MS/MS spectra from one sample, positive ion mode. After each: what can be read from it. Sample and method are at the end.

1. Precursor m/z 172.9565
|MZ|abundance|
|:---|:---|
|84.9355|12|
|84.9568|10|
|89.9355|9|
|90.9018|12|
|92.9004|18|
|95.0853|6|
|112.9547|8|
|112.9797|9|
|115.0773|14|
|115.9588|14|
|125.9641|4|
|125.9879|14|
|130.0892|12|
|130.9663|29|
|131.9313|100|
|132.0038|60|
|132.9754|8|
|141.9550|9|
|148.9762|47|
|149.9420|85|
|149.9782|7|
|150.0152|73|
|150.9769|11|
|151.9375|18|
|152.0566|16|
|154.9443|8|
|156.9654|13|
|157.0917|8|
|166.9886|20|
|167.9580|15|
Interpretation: Likely inorganic or metal-containing ion. Estimated probability 0.65. RT 14.0 min.

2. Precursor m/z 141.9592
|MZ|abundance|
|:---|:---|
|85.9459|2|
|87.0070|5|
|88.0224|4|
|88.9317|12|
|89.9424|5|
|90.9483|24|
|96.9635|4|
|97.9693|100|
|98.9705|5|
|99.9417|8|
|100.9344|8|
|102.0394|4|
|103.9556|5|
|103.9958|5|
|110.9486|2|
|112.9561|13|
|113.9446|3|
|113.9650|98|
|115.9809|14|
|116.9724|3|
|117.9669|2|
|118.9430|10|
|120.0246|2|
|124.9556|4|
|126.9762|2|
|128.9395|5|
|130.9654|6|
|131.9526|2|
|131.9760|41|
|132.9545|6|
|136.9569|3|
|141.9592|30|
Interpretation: Likely inorganic or metal-containing ion. Estimated probability 0.80. RT 14.0 min.

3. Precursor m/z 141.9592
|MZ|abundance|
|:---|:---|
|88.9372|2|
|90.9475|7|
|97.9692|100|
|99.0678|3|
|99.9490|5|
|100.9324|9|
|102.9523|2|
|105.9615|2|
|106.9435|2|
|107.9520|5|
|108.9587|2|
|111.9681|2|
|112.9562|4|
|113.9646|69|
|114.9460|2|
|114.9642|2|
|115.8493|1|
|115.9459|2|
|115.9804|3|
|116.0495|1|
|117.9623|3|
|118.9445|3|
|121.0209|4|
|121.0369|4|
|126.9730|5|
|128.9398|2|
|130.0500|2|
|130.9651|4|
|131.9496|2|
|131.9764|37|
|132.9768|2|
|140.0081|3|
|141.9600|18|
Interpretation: Likely inorganic or metal-containing ion. Estimated probability 0.80. RT 14.0 min.

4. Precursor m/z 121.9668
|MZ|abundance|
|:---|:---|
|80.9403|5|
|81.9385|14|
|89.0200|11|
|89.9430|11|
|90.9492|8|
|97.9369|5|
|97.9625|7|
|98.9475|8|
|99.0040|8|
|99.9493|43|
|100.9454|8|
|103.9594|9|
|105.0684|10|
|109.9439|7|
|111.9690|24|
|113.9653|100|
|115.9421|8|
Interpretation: Likely inorganic or metal-containing ion. Estimated probability 0.80. RT 14.0 min.

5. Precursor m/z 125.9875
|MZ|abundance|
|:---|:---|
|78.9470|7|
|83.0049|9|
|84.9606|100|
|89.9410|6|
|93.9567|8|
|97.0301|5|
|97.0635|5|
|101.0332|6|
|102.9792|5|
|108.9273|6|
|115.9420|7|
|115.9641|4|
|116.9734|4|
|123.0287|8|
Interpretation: Likely inorganic or metal-containing ion. Estimated probability 0.65. RT 14.0 min.

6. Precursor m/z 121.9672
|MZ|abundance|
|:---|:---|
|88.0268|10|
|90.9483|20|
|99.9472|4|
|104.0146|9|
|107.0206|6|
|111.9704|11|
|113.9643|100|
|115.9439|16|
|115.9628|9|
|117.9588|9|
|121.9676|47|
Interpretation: Likely inorganic or metal-containing ion. This scan alone may not settle the call. Estimated probability 0.78. RT 14.0 min.

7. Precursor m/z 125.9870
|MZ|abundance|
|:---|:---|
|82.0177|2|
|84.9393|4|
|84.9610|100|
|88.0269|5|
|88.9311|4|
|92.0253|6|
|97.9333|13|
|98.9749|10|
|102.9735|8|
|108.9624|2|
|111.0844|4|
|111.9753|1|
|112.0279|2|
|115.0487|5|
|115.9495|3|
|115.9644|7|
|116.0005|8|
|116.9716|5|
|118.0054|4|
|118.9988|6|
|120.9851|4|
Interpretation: Likely inorganic or metal-containing ion. This scan alone may not settle the call. Estimated probability 0.77. RT 14.0 min.

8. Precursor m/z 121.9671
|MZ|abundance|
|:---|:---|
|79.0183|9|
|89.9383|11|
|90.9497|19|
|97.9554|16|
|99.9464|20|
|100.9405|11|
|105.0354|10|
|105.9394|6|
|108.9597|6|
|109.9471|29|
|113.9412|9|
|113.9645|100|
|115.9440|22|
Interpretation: Likely inorganic or metal-containing ion. Estimated probability 0.80. RT 14.0 min.

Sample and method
Source: Mus musculus
Instrument: maXis 4G
Dose: undiluted
Extract: methanol
Material: peripheral blood plasma
Setting: germ-free
Data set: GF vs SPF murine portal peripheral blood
Tags: blood, mouse, bile acids, portal, peripheral, SPF
